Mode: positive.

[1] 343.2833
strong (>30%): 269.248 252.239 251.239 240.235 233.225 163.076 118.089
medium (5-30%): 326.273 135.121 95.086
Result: Composition C20H39O4+; not identified further. Observed at 7.1 min.

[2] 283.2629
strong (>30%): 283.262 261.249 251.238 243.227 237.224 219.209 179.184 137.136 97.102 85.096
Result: Composition C18H35O2+; not identified further. Some main peaks are unassigned, so the spectrum may be mixed. Observed at 7.1 min.

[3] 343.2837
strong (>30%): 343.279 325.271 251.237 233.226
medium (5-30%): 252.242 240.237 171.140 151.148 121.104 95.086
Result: A weak lead: MG 17:1, C20H38O4, [M+H]+. This scan alone may not settle the call. Confidence 0.54. Observed at 7.1 min.
Assigned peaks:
  m/z 95.086 C7H11+
  m/z 151.148 C11H19+
  m/z 233.226 C17H29+
  m/z 251.237 C17H31O+ (C3H8O3 lost)
  m/z 325.271 C20H37O3+ (H2O lost)

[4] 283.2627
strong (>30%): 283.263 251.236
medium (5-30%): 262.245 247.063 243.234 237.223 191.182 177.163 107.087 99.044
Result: A weak lead: FA 17:1 methyl ester, C18H34O2, [M+H]+. Observed at 7.2 min.

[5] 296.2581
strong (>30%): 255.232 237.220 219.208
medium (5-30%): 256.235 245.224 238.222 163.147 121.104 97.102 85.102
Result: Tentative composition C18H34NO2+. This scan alone may not settle the call. Confidence 0.88. Observed at 7.2 min.
Assigned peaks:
  m/z 97.102 C7H13+
  m/z 163.147 C12H19+
  m/z 237.220 C16H29O+ (C2H5NO lost)
  m/z 255.232 C16H31O2+ (C2H3N lost)

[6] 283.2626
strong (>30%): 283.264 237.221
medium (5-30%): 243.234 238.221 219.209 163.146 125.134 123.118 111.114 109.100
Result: Composition C18H35O2+; not identified further. This scan alone may not settle the call. Observed at 7.2 min.

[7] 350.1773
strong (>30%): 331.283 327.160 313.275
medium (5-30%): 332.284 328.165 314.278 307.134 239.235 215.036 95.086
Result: Small ions: 95.086 C7H11+. Observed at 7.2 min.

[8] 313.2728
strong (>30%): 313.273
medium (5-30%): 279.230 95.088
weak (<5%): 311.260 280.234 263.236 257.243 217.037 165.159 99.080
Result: Tentative composition C19H37O3+. Observed at 7.3 min.

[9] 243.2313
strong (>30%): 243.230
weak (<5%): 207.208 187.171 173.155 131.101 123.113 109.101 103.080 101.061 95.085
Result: Composition C15H31O2+; not identified further. Observed at 7.3 min.

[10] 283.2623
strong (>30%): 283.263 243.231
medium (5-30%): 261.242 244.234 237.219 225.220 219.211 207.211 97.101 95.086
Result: Composition C18H35O2+; not identified further. Confidence 1.00. Observed at 7.3 min.
Assigned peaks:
  m/z 95.086 C7H11+
  m/z 97.101 C7H13+
  m/z 207.211 C15H27+ (C3H8O2 lost)
  m/z 219.211 C16H27+ (C2H8O2 lost)
  m/z 225.220 C15H29O+ (C3H6O lost)
  m/z 243.231 C15H31O2+ (C3H4 lost)
  m/z 283.263 C18H35O2+ precursor

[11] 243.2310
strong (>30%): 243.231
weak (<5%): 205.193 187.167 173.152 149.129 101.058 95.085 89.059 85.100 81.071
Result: Composition C15H31O2+; not identified further. Observed at 7.3 min.

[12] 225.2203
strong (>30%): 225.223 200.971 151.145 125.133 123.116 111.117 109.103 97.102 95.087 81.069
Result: Composition C15H29O+; not identified further. This scan alone may not settle the call. Some main peaks are unassigned, so the spectrum may be mixed. Observed at 7.3 min.

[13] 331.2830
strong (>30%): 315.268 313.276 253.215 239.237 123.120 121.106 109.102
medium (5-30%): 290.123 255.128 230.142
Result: Composition C19H39O4+; not identified further. Observed at 7.3 min.

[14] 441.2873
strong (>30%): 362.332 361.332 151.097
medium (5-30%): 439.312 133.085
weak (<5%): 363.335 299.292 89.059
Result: Tentatively 2-[2-(2-pentadecoxyethoxy)ethoxy]ethyl hydrogen sulfate, CCCCCCCCCCCCCCCOCCOCCOCCOS(=O)(=O)O or a related isomer (C21H44O7S, [M+H]+). Likely class: Organic sulfuric acids and derivatives. Confidence 0.61. Observed at 7.3 min.
Structure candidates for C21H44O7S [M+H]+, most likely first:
  2-[2-(2-pentadecoxyethoxy)ethoxy]ethyl hydrogen sulfate, CCCCCCCCCCCCCCCOCCOCCOCCOS(=O)(=O)O 61%
  none of these 39%
Assigned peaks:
  m/z 89.059 C4H9O2+
  m/z 133.085 C6H13O3+
  m/z 151.097 C6H15O4+
  m/z 361.332 C21H45O4+ (SO3 lost)

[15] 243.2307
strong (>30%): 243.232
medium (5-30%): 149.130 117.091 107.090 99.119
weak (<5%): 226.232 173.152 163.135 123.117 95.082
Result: C15H31O2+; most likely C15H30O2 as [M+H]+. No structure assigned. Observed at 7.3 min.

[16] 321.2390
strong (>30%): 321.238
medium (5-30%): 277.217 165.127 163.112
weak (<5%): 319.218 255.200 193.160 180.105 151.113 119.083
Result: Tentative composition C18H34NaO3+. Observed at 7.3 min.

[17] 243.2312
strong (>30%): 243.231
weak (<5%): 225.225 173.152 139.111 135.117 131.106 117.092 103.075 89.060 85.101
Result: C15H31O2+; most likely C15H30O2 as [M+H]+. No structure assigned. Confidence 0.95. Observed at 7.3 min.
Structure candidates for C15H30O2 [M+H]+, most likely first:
  Pentadecanoic acid, CCCCCCCCCCCCCCC(=O)O 21%
  Methyl tetradecanoate, CCCCCCCCCCCCCC(=O)OC 6%
  none of these 73%
Assigned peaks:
  m/z 85.101 C6H13+
  m/z 103.075 C5H11O2+
  m/z 117.092 C6H13O2+
  m/z 131.106 C7H15O2+
  m/z 173.152 C10H21O2+ (C5H10 lost)
  m/z 243.231 C15H31O2+ precursor

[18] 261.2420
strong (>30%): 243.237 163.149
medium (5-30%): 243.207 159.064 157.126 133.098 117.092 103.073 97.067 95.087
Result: Tentative composition C15H33O3+. This scan alone may not settle the call. Some main peaks are unassigned, so the spectrum may be mixed. Observed at 7.4 min.

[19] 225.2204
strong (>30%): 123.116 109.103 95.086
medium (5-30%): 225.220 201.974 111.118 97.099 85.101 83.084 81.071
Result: Composition C15H29O+; not identified further. This scan alone may not settle the call. Confidence 0.98. Observed at 7.4 min.
Assigned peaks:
  m/z 81.071 C6H9+
  m/z 85.101 C6H13+
  m/z 95.086 C7H11+
  m/z 111.118 C8H15+
  m/z 123.116 C9H15+
  m/z 225.220 C15H29O+ precursor

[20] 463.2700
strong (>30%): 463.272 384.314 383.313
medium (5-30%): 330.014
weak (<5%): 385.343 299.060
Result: C21H44NaO7S+; most likely C21H44O7S as [M+Na]+. No structure assigned. Confidence 0.75. Observed at 7.4 min.
Structure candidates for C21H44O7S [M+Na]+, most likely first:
  2-[2-(2-pentadecoxyethoxy)ethoxy]ethyl hydrogen sulfate, CCCCCCCCCCCCCCCOCCOCCOCCOS(=O)(=O)O 44%
  none of these 56%
Assigned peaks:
  m/z 383.313 C21H44NaO4+ (SO3 lost)
  m/z 463.272 C21H44NaO7S+ precursor

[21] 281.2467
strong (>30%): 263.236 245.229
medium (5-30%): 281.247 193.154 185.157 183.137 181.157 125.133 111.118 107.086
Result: Probably FA 18:2, C18H32O2, as [M+H]+. Confidence 0.80. Observed at 7.4 min.
Assigned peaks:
  m/z 107.086 C8H11+
  m/z 111.118 C8H15+
  m/z 125.133 C9H17+
  m/z 181.157 C12H21O+
  m/z 183.137 C11H19O2+ (C7H14 lost)
  m/z 263.236 C18H31O+ (H2O lost)
  m/z 281.247 C18H33O2+ precursor

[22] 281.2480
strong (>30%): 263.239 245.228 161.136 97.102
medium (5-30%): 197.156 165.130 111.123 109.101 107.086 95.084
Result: Composition C18H33O2+; not identified further. This scan alone may not settle the call. Observed at 7.4 min.

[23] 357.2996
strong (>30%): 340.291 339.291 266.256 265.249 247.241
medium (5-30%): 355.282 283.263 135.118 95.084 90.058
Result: Composition C21H41O4+; not identified further. This scan alone may not settle the call. Some main peaks are unassigned, so the spectrum may be mixed. Observed at 7.4 min.

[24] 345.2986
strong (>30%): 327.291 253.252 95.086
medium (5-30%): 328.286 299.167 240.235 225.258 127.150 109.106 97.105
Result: Probably MG 17:0, C20H40O4, as [M+H]+. Observed at 7.5 min.

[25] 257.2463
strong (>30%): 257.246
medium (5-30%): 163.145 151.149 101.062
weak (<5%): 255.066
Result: Tentative composition C16H33O2+. Observed at 7.5 min.

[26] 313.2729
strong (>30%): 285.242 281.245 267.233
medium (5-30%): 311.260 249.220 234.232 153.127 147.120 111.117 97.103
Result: Tentative composition C19H37O3+. Confidence 0.89. Observed at 7.5 min.
Structure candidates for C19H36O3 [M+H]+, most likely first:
  Methyl 10-oxooctadecanoate, CCCCCCCCC(=O)CCCCCCCCC(=O)OC 7%
  Methyl 12-oxooctadecanoate, CCCCCCC(=O)CCCCCCCCCCC(=O)OC 4%
  Octadecanoic acid, 8-oxo-, methyl ester, CCCCCCCCCCC(=O)CCCCCCC(=O)OC 4%
  none of these 85%
Assigned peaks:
  m/z 111.117 C8H15+
  m/z 153.127 C10H17O+
  m/z 249.220 C17H29O+ (C2H8O2 lost)
  m/z 267.233 C17H31O2+ (C2H6O lost)
  m/z 281.245 C18H33O2+ (CH4O lost)
  m/z 285.242 C17H33O3+ (C2H4 lost)

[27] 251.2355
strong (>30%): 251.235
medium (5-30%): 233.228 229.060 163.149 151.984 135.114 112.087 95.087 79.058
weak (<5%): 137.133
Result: Tentative composition C17H31O+. Observed at 7.5 min.

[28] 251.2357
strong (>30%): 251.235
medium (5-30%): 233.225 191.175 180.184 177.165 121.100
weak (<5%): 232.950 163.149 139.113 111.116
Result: C17H31O+; most likely C17H30O as [M+H]+. No structure assigned. Observed at 7.5 min.

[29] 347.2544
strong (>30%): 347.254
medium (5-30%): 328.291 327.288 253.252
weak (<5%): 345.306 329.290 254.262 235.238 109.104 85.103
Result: Tentative composition C20H36NaO3+. Another ion of the same compound would help confirm this. Observed at 7.6 min.

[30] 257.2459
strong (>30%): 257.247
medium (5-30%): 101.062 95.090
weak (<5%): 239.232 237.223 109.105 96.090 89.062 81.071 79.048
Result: Composition C16H33O2+; not identified further. This scan alone may not settle the call. Observed at 7.6 min.

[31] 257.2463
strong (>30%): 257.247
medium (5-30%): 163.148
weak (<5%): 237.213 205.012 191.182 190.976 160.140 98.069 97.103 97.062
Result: C16H33O2+; most likely C16H32O2 as [M+H]+. No structure assigned. Observed at 7.6 min.

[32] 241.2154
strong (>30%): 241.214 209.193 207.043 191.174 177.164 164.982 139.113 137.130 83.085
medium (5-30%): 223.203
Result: Tentative composition C15H29O2+. Some main peaks are unassigned, so the spectrum may be mixed. Observed at 7.6 min.

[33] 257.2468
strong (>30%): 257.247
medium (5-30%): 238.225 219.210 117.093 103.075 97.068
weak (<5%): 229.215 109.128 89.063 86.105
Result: Composition C16H33O2+; not identified further. Possibly formed in the source. Observed at 7.6 min.

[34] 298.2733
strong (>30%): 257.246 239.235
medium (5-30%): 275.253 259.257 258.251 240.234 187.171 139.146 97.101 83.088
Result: Composition C18H36NO2+; not identified further. This scan alone may not settle the call. Observed at 7.7 min.

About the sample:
Organism or sample type: Homo sapiens
MS platform: maXis
Preparation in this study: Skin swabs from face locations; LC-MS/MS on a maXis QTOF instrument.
Run details: material: facial skin swab; treatment: Colgate facial cleanser; time: day 14, 88 hours after use
Data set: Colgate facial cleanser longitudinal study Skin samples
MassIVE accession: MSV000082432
